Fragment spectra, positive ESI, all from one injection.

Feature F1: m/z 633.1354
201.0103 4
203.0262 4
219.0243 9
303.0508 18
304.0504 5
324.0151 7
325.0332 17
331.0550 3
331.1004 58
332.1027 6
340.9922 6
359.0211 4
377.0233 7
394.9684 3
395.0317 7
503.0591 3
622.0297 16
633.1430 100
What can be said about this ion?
Tentatively RUTIN, CC1OC(OCC2OC(Oc3c(-c4ccc(O)c(O)c4)oc4cc(O)cc(O)c4c3=O)C(O)C(O)C2O)C(O)C(O)C1O or a related isomer (C27H30O16, [M+Na]+). Observed at 1.0 min.
Ranked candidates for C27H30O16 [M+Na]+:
  RUTIN, CC1OC(OCC2OC(Oc3c(-c4ccc(O)c(O)c4)oc4cc(O)cc(O)c4c3=O)C(O)C(O)C2O)C(O)C(O)C1O 69%
  something else 31%

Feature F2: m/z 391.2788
105.0671 31
119.0844 33 C9H11+
133.1004 44 C10H13+
145.1005 35 C11H13+
147.1163 92 C11H15+
159.1163 56 C12H15+
161.1322 63 C12H17+
185.1300 30
187.1489 42 C14H19+
199.1481 68 C15H19+
201.1649 66 C15H21+
213.1635 47 C16H21+
215.1789 71 C16H23+
227.1786 32 C17H23+
309.2577 100 C23H33+
327.2677 75 C23H35O+
337.2549 46 C24H33O+
355.2629 89 C24H35O2+
Which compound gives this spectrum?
Likely formula C24H38O4 ([M+H]+, ion C24H39O4+). Class: Steroids and steroid derivatives. Observed at 4.0 min.
Ranked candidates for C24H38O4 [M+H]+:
  3alpha,12beta-Dihydroxy-5beta-chol-9(11)-en-24-oic Acid, CC(CCC(=O)O)C1CCC2C3CCC4CC(O)CCC4(C)C3=CC(O)C12C 30%
  7beta-Hydroxy-12-oxo-5beta-cholan-24-oic Acid, CC(CCC(=O)O)C1CCC2C3C(O)CC4CCCCC4(C)C3CC(=O)C12C 8%
  3a,7k-chenodeoxy-cholic-acid, CC(CCC(=O)O)C1CCC2C3C(=O)CC4CC(O)CCC4(C)C3CCC12C 5%
  CC(CC(O)C(=O)O)C1CCC2C3CCC4CCCCC4(C)C3CC(=O)C12C 4%
  something else 53%

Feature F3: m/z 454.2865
155.0111 5
165.0900 3
239.2368 3
282.2780 21 C18H36NO+
283.2813 3
313.2734 100 C19H37O3+
314.2774 21
Best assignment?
A weak lead: LPE 16:0, C21H44NO7P, [M+H]+. Observed at 5.5 min.

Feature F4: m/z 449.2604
93.0652 6
95.0851 7 C7H11+
107.0862 10 C8H11+
112.9977 44
119.0861 7 C9H11+
125.0922 8
133.1008 8 C10H13+
147.1150 7 C11H15+
149.0954 31 C10H13O+
169.0251 25 C4H10O5P+
175.1117 6 C12H15O+
175.1474 7 C13H19+
189.1261 27 C13H17O+
196.0668 13
263.2384 11 C18H31O+
337.2741 100 C21H37O3+
338.2816 21
339.2796 9
Annotation?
Tentatively CCCCCC=CCC=CCCCCCCCC(=O)OCC(O)COP(=O)(O)OC or a related isomer (C22H41O7P, [M+H]+). Observed at 5.9 min.
Ranked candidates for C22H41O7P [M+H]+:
  CCCCCC=CCC=CCCCCCCCC(=O)OCC(O)COP(=O)(O)OC 34%
  CCCCCC=CCC=CCCCCCCCC(=O)OC(CO)COP(=O)(O)OC (in silico) 5%
  something else 61%

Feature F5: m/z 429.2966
107.0839 35 C8H11+
111.0777 26
121.0636 27 C8H9O+
145.1012 42 C11H13+
147.1156 44 C11H15+
165.1271 31 C11H17O+
173.0948 38 C12H13O+
181.1230 30 C11H17O2+
185.1317 35 C14H17+
229.1592 45 C16H21O+
267.1743 60 C19H23O+
285.1857 38 C19H25O2+
297.2197 33 C21H29O+
315.2284 31 C21H31O2+
393.2786 47 C27H37O2+
411.2896 100 C27H39O3+
412.2924 32
429.2979 27 C27H41O4+ precursor
What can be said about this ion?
Ion formula probably C27H41O4+. A better scan would help confirm this. Observed at 6.2 min.

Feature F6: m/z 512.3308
104.1058 16 C5H14NO+
124.9988 5 C2H6O4P+
135.1142 6
136.0385 37 C7H6NO2+
137.0384 4
144.0781 4
154.0459 10
161.1360 5
177.1300 6
184.0738 100
185.0766 13
250.1104 4
323.2720 6 C17H40O3P+
341.2844 6
356.2939 4
494.3250 14 C24H49NO7P+
510.3546 10
512.3358 95 C24H51NO8P+ precursor
What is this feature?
A weak lead: LPC 16:0;O, C24H50NO8P, [M+H]+. A better scan would help confirm this. Observed at 6.3 min.

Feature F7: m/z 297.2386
81.0681 17 C6H9+
91.0508 25
93.0687 21 C7H9+
95.0831 55
105.0690 31 C8H9+
107.0834 46
109.1001 15 C8H13+
117.0687 16 C9H9+
119.0839 53 C9H11+
121.1005 20 C9H13+
131.0838 21 C10H11+
145.0979 14
147.1168 100 C11H15+
148.1176 14
163.1100 29 C11H15O+
163.1504 19
165.1257 21 C11H17O+
173.1301 22
Identity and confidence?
Likely formula C18H32O3 ([M+H]+, ion C18H33O3+). Observed at 6.8 min.

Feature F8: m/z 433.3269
95.0851 12 C7H11+
147.1152 17 C11H15+
151.0747 89 C9H11O2+
152.0783 14
161.1305 76 C12H17+
162.1394 17
177.0908 12 C11H13O2+
191.1078 26 C12H15O2+
205.1213 10 C13H17O2+
253.1940 48
254.1985 11
255.2123 11 C19H27+
271.2057 63 C19H27O+
272.2069 16
289.2162 100 C19H29O2+
290.2216 15
384.3214 31
401.3546 16
Identity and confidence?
Likely formula C27H44O4 ([M+H]+, ion C27H45O4+). Observed at 6.8 min.
Ranked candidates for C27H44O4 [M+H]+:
  Gitogenin, CC1CCC2(OC1)OC1CC3C4CCC5CC(O)C(O)CC5(C)C4CCC3(C)C1C2C 30%
  5beta-spirostan-1beta,3alpha-diol, CC1CCC2(OC1)OC1CC3C4CCC5CC(O)CC(O)C5(C)C4CCC3(C)C1C2C 12%
  CC1CCC2(OC1)OC1CC3C4CCC5C(O)C(O)CCC5(C)C4CCC3(C)C1C2C 7%
  Digalogenin, CC1CCC2(OC1)OC1C(O)C3C4CCC5CC(O)CCC5(C)C4CCC3(C)C1C2C 7%
  Rockogenin, CC1CCC2(OC1)OC1CC3C4CCC5CC(O)CCC5(C)C4CC(O)C3(C)C1C2C 5%
  something else 39%

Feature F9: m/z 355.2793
91.0533 20 C7H7+
93.0690 25 C7H9+
95.0841 100 C7H11+
105.0683 34 C8H9+
107.0842 41 C8H11+
109.1000 68 C8H13+
119.0845 34 C9H11+
121.0997 43 C9H13+
123.1155 36 C9H15+
133.1006 54 C10H13+
135.1160 28 C10H15+
147.1157 41 C11H15+
149.1295 22
161.1308 36 C12H17+
163.1469 23 C12H19+
175.1465 36 C13H19+
245.2250 51 C18H29+
263.2367 57 C18H31O+
Identity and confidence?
Likely formula C21H38O4 ([M+H]+, ion C21H39O4+). Observed at 8.1 min.

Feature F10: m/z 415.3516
123.0796 5 C8H11O+
151.0744 100 C9H11O2+
152.0779 8
161.1323 4
177.0903 11 C11H13O2+
191.1063 36 C12H15O2+
192.1093 4
205.1216 8 C13H17O2+
255.2112 4
273.2208 5 C19H29O+
What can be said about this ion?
Likely formula C28H46O2 ([M+H]+, ion C28H47O2+). Class: Prenol lipids. Observed at 10.6 min.
Ranked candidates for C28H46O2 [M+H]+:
  CC(C)=CCCC(C)CCCC(C)CCCC1(C)CCc2cc(O)c(C)c(C)c2O1 15%
  CC(C)=CCCC(C)CCCC(C)CCCC1(C)CCc2c(C)c(O)cc(C)c2O1 13%
  something else 72%

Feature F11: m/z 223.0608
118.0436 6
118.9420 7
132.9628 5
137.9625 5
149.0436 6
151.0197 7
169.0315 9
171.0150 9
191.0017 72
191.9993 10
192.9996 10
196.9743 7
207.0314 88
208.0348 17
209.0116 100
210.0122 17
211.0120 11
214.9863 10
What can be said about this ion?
Ion formula probably C11H11O5+. Possibly formed in the source. Much of the strong signal is not assigned to this ion. Observed at 11.4 min.

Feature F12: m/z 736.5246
89.0417 1
121.1006 2 C9H13+
184.0709 2
277.1842 1
282.2769 5 C18H36NO+
283.2786 1
303.2466 1
340.2672 1 C23H34NO+
342.2762 1
349.2030 1
351.2081 2
425.1880 1
507.4065 1
536.5159 2 C38H66N+
537.4910 1 C34H65O4+
554.5099 4
733.5302 2
736.5331 100 C42H75NO7P+ precursor
Identity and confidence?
A weak lead: PC O-34:6, C42H74NO7P, [M+H]+. A better scan would help confirm this. Observed at 12.3 min.

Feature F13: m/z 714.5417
233.2265 4 C17H29+
245.2262 4 C18H29+
250.2524 11 C17H32N+
262.2525 100 C18H32N+
263.2558 19
272.2582 5 C16H34NO2+
280.2630 12 C18H34NO+
504.4772 4
516.4766 13 C34H62NO2+
517.4802 5
518.4911 4
534.4874 8 C34H64NO3+
535.4910 3
Best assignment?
Likely formula C40H75NO9 ([M+H]+, ion C40H76NO9+). Observed at 12.3 min.

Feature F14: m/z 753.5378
107.0855 8 C8H11+
133.0950 9
137.0938 7
149.1307 11 C11H17+
240.2410 7
243.2082 9 C18H27+
261.2216 25 C18H29O+
262.2374 6
313.2718 100 C19H37O3+
314.2760 25
333.2478 7
335.2193 8 C20H31O4+
335.2559 59 C21H35O3+
345.1671 13
357.2819 9 C24H37O2+
369.2572 8
573.5018 13
627.4544 8
What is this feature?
Ion formula probably C43H78O8P+. Observed at 12.9 min.

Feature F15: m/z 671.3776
97.0638 3 C6H9O+
225.0410 4
285.0117 3
299.0645 4
311.1492 4
334.2686 4
355.0659 4
357.0643 3
610.4899 6
613.5357 3
668.5015 4
669.5087 11
671.3815 100 C38H56ClN2O6+ precursor
Which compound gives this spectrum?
Ion formula probably C38H56ClN2O6+. A better scan would help confirm this. Observed at 14.0 min.
Ranked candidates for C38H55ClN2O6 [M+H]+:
  CCCCCCCCC=CCCCCCCCC(=O)NCCOCc1nc(C)c(C(=O)OC)c(-c2ccccc2Cl)c1C(=O)OCC (in silico) 12%
  something else 88%

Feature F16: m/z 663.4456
151.0678 4
307.1173 4
363.1751 4
384.1437 6
439.2014 24 C26H32O4P+
440.1748 6
440.2062 15
495.1720 3
495.2657 100 C30H40O4P+
496.2710 22
497.2725 7
551.3260 47 C34H48O4P+
552.3301 21
553.3414 6 C34H50O4P+
607.3930 21 C38H56O4P+
608.3951 12
Identity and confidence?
Likely Tris(2,4-di-tert-butylphenyl)phosphate, CC(C)(C)c1ccc(OP(=O)(Oc2ccc(C(C)(C)C)cc2C(C)(C)C)Oc2ccc(C(C)(C)C)cc2C(C)(C)C)c(C(C)(C)C)c1 (C42H63O4P, [M+H]+). Class: Organic phosphoric acids and derivatives. Observed at 15.7 min.
Ranked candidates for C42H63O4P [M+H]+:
  Tris(2,4-di-tert-butylphenyl)phosphate, CC(C)(C)c1ccc(OP(=O)(Oc2ccc(C(C)(C)C)cc2C(C)(C)C)Oc2ccc(C(C)(C)C)cc2C(C)(C)C)c(C(C)(C)C)c1 83%
  something else 17%

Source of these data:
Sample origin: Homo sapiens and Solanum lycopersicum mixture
Mass spectrometer: maXis
Material: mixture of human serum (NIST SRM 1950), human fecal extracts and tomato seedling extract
Extract: 70/30 methanol/water, SPE Oasis HLB
Serum percent: 0
Study: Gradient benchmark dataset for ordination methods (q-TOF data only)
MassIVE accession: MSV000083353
